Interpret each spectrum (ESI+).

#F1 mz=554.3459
m/z 123.043 : 11 (C7H7O2+); 135.114 : 15; 136.076 : 41 (C8H10NO+); 147.041 : 8; 147.119 : 12; 159.118 : 11; 163.112 : 10 (C11H15O+); 165.056 : 57 (C12H7N+•); 182.081 : 100 (C9H12NO3+); 183.083 : 14; 187.144 : 7; 211.146 : 7; 228.178 : 7; 229.156 : 13; 231.170 : 9; 243.177 : 8; 245.189 : 7 (C17H25O+); 264.125 : 14; 285.224 : 10; 297.246 : 8; 311.235 : 7 (C22H31O+); 321.261 : 29; 337.250 : 13; 339.266 : 58 (C24H35O+); 340.269 : 15; 490.332 : 11; 520.338 : 82; 521.342 : 18.
C33H48NO6+; most likely C33H47NO6 as [M+H]+. No structure assigned. Likely class: Steroids and steroid derivatives. RT = 339 s

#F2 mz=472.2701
m/z 133.101 : 11 (C10H13+); 145.101 : 7 (C11H13+); 147.118 : 14; 149.097 : 6 (C10H13O+); 159.116 : 17 (C12H15+); 161.096 : 5 (C11H13O+); 161.133 : 22 (C12H17+); 163.146 : 5; 171.115 : 7; 173.133 : 18 (C13H17+); 175.148 : 22 (C13H19+); 176.150 : 6; 183.103 : 7; 185.133 : 15 (C14H17+); 187.147 : 12 (C14H19+); 189.165 : 7; 193.161 : 9; 196.112 : 7 (C14H14N+); 197.118 : 100; 198.119 : 11; 199.149 : 7; 201.166 : 7; 203.143 : 5 (C14H19O+); 217.159 : 14 (C15H21O+); 231.137 : 15 (C15H19O2+); 245.149 : 5; 419.291 : 5; 437.305 : 10.
Ion formula probably C27H38NO6+. This scan alone may not settle the call. RT = 340 s.
Chance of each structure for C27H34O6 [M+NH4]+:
  C=C1CCC2C(C)(CO)C(O)CCC2(C)C1CC=C1C(=O)OCC1OC(=O)c1ccccc1: 0.17
  something else: 0.83

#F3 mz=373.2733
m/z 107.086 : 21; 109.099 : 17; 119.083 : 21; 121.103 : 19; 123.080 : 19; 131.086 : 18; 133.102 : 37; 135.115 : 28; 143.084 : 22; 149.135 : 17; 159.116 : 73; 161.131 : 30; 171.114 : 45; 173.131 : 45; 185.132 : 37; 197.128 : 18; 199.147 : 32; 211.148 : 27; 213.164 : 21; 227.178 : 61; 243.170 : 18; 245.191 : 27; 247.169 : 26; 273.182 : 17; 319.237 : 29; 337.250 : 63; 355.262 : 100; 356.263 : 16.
Ion formula C24H37O3+; adduct and structure open. RT = 347 s

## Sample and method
Species: Mus musculus
Instrument: impact
Sample metadata: method: C18 RP-UHPLC, Bruker Maxis Impact, positive ESI; health: healthy; extract: methanol-water (1:1); material: caecum tissue
Study: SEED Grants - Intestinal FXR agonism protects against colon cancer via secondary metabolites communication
